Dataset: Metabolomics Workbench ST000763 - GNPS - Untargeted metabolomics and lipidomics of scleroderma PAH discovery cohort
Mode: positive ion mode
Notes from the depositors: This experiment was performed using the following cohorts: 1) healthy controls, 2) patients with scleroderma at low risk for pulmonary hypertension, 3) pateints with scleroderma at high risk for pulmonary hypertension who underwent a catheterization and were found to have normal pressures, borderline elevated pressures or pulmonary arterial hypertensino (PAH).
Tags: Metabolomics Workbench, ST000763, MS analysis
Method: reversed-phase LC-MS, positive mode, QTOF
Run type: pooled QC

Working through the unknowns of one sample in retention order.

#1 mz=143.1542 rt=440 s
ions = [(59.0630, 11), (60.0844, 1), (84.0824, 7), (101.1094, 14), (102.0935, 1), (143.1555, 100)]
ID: Ion formula probably C8H19N2+. The call may need more than this one scan.

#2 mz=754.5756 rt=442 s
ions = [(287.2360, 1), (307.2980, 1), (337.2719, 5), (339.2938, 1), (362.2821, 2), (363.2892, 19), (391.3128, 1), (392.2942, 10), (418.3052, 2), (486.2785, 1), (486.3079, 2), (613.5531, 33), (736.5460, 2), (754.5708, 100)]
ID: Tentatively the lipid PE O-38:4 (C43H80NO7P, [M+H]+).
Peak assignments: 362.2821 = C19H41NO3P+; 363.2892 = C23H39O3+; 613.5531 = C41H73O3+; 754.5708 = C43H81NO7P+ (precursor)

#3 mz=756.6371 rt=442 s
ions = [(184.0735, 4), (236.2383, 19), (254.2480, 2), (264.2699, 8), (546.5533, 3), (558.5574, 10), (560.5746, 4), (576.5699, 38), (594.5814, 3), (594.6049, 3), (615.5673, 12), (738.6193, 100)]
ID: Ion formula C44H86NO8+; adduct and structure open.

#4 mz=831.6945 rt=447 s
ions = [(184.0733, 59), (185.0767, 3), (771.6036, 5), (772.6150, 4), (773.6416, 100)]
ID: Likely the lipid SM 42:1;O3 (C47H95N2O7P, [M+H]+). A better scan would help confirm this.
Peak assignments: 184.0733 = C5H15NO4P+; 773.6416 = C45H90O7P+ (C2H6N2 lost)

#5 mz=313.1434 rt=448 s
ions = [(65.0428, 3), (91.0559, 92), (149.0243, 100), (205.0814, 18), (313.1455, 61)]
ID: Ion formula C19H21O4+; adduct and structure open. A better scan would help confirm this.

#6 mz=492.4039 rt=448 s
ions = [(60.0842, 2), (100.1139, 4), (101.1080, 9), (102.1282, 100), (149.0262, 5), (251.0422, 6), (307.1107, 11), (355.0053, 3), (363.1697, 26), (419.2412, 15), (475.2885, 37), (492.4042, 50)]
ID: Ion formula probably C30H54NO4+. A better scan would help confirm this.

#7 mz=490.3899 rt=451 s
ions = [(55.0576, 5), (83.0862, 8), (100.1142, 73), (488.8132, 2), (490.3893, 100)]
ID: Ion formula probably C30H52NO4+. A better scan would help confirm this.

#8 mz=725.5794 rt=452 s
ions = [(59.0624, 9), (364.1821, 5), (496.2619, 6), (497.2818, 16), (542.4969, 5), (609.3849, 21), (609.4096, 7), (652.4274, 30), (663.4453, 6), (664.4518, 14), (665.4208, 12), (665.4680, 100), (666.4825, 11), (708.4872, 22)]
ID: Ion formula probably C45H77N2O5+. This ion alone may not settle the call. Much of the strong signal is not assigned to this ion.
